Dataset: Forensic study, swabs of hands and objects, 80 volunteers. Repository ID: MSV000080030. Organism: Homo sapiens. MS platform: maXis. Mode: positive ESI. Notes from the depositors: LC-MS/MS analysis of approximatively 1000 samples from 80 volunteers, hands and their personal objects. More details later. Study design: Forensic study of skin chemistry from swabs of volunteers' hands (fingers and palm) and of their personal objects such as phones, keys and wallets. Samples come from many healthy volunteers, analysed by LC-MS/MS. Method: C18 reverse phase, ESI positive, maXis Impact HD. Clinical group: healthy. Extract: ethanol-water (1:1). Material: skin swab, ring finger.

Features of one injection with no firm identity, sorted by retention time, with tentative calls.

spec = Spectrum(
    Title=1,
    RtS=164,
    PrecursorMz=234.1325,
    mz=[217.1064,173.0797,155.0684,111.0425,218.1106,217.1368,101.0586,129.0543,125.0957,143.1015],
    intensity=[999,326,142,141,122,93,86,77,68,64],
    annotation=["C10H17O5+ (NH3 lost)","C8H13O4+ (C2H7NO lost)","","","","","C5H9O2+ (C5H11NO3 lost)","C6H9O3+ (C4H11NO2 lost)","C8H13O+ (C2H7NO4 lost)",""]
)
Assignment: Tentatively Lactone G (AA-DEG), O=C1CCCCC(=O)OCCOCCO1 (C10H16O5, [M+NH4]+). This scan alone may not settle the call.
Possible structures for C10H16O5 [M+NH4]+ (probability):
- 0.51 Lactone G (AA-DEG), O=C1CCCCC(=O)OCCOCCO1
- 0.04 6-O-ethenyl 1-O-(2-hydroxyethyl) hexanedioate, C=COC(=O)CCCCC(=O)OCCO
- 0.03 6-(2-ethenoxyethoxy)-6-oxohexanoic acid, C=COCCOC(=O)CCCCC(=O)O
- 0.42 something else

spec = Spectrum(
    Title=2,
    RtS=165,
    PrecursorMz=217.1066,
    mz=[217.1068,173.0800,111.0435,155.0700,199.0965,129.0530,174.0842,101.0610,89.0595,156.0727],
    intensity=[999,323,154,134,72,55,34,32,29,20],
    annotation=["C10H17O5+ (precursor)","C8H13O4+ (C2H4O lost)","C6H7O2+ (C4H10O3 lost)","C8H11O3+ (C2H6O2 lost)","C10H15O4+ (H2O lost)","","","","C4H9O2+ (C6H8O3 lost)",""]
)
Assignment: Tentatively Lactone G (AA-DEG), O=C1CCCCC(=O)OCCOCCO1 (C10H16O5, [M+H]+). This scan alone may not settle the call.
Possible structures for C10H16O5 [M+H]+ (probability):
- 0.58 Lactone G (AA-DEG), O=C1CCCCC(=O)OCCOCCO1
- 0.42 something else

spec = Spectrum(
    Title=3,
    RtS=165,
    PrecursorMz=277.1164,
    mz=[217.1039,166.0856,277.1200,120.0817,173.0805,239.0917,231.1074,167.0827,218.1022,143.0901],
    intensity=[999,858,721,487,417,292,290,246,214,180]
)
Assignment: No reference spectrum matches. No confident formula.

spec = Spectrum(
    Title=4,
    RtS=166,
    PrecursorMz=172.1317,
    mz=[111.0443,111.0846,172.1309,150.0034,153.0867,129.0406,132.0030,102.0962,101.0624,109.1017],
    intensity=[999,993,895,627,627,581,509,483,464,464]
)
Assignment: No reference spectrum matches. No confident formula.

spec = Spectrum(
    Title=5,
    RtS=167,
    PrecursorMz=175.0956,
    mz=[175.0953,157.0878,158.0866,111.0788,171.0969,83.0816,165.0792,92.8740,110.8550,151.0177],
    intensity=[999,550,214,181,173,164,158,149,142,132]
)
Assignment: C8H15O4+; most likely C8H14O4 as [M+H]+. No structure assigned. Some main peaks are unassigned, so the spectrum may be mixed.

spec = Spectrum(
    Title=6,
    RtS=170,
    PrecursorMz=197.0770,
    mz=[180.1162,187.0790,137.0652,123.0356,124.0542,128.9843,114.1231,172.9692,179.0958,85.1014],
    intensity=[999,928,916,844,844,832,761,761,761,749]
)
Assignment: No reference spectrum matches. No confident formula. Low-mass fragments fit 85.1014 C6H13+.

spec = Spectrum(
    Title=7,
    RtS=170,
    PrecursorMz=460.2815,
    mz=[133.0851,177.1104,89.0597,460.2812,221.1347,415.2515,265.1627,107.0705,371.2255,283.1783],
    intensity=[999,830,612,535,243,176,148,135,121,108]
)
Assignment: Tentatively decaethylene glycol, OCCOCCOCCOCCOCCOCCOCCOCCOCCOCCO (C20H42O11, [M+H]+). The selected precursor is its M+1 isotope peak.

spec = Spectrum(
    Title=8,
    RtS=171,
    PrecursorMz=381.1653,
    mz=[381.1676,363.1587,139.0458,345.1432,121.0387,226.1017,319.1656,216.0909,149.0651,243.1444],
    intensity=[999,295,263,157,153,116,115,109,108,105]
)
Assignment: Ion formula probably C21H26NaO5+. This scan alone may not settle the call.

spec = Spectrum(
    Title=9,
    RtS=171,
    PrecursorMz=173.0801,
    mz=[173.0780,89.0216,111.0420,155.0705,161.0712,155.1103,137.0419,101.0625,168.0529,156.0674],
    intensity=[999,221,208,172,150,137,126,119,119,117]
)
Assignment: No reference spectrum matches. No confident formula. Precursor loses H2O to 155.0705. Low-mass fragments fit 155.0705 C8H11O3+.

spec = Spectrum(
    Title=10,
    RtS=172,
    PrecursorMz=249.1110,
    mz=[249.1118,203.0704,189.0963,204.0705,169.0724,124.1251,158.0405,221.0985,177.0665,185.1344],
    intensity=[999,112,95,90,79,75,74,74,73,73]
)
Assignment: Ion formula probably C14H17O4+.

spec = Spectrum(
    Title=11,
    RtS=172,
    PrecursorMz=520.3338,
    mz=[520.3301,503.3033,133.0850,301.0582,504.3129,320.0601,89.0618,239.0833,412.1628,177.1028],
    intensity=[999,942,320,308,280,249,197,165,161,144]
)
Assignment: Ion formula probably C22H50NO12+. This scan alone may not settle the call.

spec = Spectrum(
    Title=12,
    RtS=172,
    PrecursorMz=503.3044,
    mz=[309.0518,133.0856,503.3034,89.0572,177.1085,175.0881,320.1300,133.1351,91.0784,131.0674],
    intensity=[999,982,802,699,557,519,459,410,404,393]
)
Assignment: The ion is C22H47O12+. This scan alone may not settle the call. Some main peaks are unassigned, so the spectrum may be mixed.

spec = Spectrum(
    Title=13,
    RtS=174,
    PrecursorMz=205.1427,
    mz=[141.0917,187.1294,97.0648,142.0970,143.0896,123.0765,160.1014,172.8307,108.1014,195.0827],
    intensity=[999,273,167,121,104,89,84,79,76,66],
    annotation=["C8H13O2+ (C2H8O2 lost)","","C6H9O+ (C4H12O3 lost)","","","","","","",""]
)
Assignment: C10H21O4+; most likely C10H20O4 as [M+H]+. No structure assigned. This scan alone may not settle the call.

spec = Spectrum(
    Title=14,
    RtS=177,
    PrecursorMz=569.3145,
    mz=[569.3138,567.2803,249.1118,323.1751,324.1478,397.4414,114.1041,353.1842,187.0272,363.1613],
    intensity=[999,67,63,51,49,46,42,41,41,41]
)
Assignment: Ion formula probably C24H50NaO13+. Another ion of the same compound would help confirm this.

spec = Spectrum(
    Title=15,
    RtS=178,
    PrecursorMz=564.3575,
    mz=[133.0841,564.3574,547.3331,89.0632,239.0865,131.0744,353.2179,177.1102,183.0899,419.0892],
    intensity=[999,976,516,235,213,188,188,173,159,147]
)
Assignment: Ion formula probably C24H54NO13+. Some main peaks are unassigned, so the spectrum may be mixed.

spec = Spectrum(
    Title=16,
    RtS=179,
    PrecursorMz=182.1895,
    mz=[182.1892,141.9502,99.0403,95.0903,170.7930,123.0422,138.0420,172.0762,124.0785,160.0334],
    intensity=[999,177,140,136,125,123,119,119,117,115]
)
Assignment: Ion formula probably C12H24N+. Some main peaks are unassigned, so the spectrum may be mixed.

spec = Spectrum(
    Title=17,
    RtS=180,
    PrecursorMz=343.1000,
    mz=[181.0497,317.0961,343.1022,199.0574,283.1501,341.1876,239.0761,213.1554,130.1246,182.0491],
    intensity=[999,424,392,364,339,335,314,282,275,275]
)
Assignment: Ion formula probably C15H19O9+. This scan alone may not settle the call. Some main peaks are unassigned, so the spectrum may be mixed.

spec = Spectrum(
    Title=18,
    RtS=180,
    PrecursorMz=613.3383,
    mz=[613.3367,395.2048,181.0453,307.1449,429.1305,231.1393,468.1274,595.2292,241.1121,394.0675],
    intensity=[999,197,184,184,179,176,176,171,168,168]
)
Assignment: Ion formula probably C26H54NaO14+. Another ion of the same compound would help confirm this.

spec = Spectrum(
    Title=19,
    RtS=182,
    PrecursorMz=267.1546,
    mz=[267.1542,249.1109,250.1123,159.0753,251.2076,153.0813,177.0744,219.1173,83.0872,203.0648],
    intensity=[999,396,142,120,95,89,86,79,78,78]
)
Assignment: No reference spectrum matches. No confident formula.

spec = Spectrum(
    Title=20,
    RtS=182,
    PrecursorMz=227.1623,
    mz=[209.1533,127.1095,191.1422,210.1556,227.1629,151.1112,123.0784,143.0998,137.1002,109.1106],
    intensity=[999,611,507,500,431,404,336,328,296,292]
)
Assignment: Ion formula probably C13H23O3+. Some main peaks are unassigned, so the spectrum may be mixed.

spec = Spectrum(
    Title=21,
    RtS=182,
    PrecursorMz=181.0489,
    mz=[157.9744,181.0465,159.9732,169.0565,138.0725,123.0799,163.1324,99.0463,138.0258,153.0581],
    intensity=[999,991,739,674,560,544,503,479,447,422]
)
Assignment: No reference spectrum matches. No confident formula.

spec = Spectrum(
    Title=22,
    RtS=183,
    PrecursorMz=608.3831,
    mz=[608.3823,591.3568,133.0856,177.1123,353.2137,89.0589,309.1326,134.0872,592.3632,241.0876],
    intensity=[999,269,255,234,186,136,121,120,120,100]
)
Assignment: Ion formula probably C26H58NO14+.

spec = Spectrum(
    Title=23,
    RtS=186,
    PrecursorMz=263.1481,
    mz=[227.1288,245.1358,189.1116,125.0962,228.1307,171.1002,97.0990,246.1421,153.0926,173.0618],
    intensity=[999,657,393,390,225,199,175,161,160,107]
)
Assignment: The ion is C12H23O6+. This scan alone may not settle the call.

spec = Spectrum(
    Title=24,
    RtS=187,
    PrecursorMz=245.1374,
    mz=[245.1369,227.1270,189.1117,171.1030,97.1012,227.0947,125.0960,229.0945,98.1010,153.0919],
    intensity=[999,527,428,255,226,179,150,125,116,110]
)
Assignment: Ion formula probably C12H21O5+.

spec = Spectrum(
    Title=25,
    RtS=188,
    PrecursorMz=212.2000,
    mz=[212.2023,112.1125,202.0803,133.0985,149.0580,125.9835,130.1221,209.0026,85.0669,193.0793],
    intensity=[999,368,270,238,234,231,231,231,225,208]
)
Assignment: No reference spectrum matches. No confident formula. Low-mass fragments fit 112.1125 C7H14N+.

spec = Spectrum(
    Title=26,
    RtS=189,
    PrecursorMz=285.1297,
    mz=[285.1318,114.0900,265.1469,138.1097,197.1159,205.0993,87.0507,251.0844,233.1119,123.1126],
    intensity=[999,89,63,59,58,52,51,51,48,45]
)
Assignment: Ion formula probably C12H22NaO6+. Another ion of the same compound would help confirm this.

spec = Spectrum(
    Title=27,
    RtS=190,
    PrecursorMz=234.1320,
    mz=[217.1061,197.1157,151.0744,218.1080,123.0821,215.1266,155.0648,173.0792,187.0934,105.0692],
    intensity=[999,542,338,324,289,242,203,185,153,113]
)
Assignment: Ion formula probably C10H20NO5+. Some main peaks are unassigned, so the spectrum may be mixed.

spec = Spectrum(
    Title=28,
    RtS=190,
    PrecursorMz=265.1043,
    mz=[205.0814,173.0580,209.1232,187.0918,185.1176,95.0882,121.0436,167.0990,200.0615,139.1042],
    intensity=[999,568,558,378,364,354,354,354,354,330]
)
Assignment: Ion formula probably C14H17O5+. This scan alone may not settle the call. Some main peaks are unassigned, so the spectrum may be mixed.

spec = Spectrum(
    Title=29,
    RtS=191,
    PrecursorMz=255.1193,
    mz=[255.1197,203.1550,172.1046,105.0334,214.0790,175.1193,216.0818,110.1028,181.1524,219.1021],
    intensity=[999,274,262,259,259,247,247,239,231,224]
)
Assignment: Ion formula probably C11H20NaO5+. Another ion of the same compound would help confirm this. Some main peaks are unassigned, so the spectrum may be mixed.

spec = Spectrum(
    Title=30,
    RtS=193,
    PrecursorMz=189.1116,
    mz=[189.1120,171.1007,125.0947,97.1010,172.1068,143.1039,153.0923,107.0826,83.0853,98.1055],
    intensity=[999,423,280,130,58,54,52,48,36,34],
    annotation=["C9H17O4+ (precursor)","C9H15O3+ (H2O lost)","C8H13O+ (CH2O2 + H2O lost)","C7H13+ (C2H4O4 lost)","","","","","C6H11+ (C3H6O4 lost)",""]
)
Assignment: Tentatively Azelaic acid, O=C(O)CCCCCCCC(=O)O (C9H16O4, [M+H]+). This scan alone may not settle the call.
Possible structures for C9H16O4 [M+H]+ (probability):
- 0.64 Azelaic acid, O=C(O)CCCCCCCC(=O)O
- 0.36 something else

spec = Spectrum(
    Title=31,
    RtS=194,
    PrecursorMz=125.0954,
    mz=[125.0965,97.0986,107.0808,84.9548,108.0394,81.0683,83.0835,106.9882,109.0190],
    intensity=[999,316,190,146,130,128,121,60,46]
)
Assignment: The ion is C8H13O+. This scan alone may not settle the call.

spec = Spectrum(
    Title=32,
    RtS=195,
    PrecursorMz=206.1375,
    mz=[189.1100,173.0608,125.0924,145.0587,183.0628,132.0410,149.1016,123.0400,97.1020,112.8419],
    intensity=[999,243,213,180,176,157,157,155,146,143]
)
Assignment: Ion formula probably C9H20NO4+. Some main peaks are unassigned, so the spectrum may be mixed.

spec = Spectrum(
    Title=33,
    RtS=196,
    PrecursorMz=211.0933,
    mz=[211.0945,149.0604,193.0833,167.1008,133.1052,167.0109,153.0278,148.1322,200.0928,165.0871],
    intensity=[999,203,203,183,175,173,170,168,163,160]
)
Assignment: Ion formula probably C9H16NaO4+.

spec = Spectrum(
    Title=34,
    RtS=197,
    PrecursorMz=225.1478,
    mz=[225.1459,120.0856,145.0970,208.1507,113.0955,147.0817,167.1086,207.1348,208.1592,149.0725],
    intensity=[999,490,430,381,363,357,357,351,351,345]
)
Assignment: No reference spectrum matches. No confident formula.
